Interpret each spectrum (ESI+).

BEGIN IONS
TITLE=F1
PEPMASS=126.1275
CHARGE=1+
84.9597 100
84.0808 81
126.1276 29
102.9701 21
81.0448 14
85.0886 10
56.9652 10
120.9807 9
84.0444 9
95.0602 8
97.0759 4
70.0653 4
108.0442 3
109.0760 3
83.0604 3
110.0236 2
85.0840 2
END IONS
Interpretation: The ion is C8H16N+. Much of the strong signal is not assigned to this ion. RT 18 s.

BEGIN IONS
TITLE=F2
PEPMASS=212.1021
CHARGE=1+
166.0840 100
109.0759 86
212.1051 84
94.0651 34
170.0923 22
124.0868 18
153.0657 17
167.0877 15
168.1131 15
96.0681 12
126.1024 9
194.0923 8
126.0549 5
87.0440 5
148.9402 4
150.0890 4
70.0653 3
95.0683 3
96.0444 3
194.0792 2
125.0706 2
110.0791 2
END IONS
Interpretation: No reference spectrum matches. No formula scored well. Mass differences fit C2H2O to 170.0923, CO2 to 168.1131. Small ions: 170.0923 C7H12N3O2+, 168.1131 C8H14N3O+, 153.0657 C7H9N2O2+, 126.1024 C6H12N3+, 124.0868 C6H10N3+, 109.0759 C6H9N2+, 94.0651 C6H8N+. RT 16 s.

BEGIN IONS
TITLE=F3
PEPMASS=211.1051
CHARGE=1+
166.0838 100 C7H13NNaO2+ (CH3NO lost)
211.1049 55 precursor
94.0651 43 C6H8N+
109.0760 13 C6H9N2+
110.0600 12 C6H8NO+
101.0596 7 C5H9O2+
146.0188 4
150.0892 4
167.0879 4
136.0757 3
170.0923 3
55.0546 3
124.0869 3
87.0441 2
153.0658 2
END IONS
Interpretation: Likely formula C8H16N2O3 ([M+Na]+, ion C8H16N2NaO3+). Likely class: Carboxylic acids and derivatives. RT 17 s.
Candidates for C8H16N2O3 [M+Na]+, with the chance of each: N-alpha-acetyllysine, CC(=O)NC(CCCCN)C(=O)O, p=26%; 5-amino-2-(propanoylamino)pentanoic acid, CCC(=O)NC(CCCN)C(=O)O (in silico), p=4%; not listed, p=70%

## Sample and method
Organism: Homo sapiens
Acquired on: Q Exactive
Study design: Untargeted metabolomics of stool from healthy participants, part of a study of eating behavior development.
Material: stool
Extract: ethanol-water (9:1)
Clinical group: healthy
Method: C18 RP-UHPLC, Q Exactive, positive mode
Title: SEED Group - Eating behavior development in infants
Keywords: Metabolomics
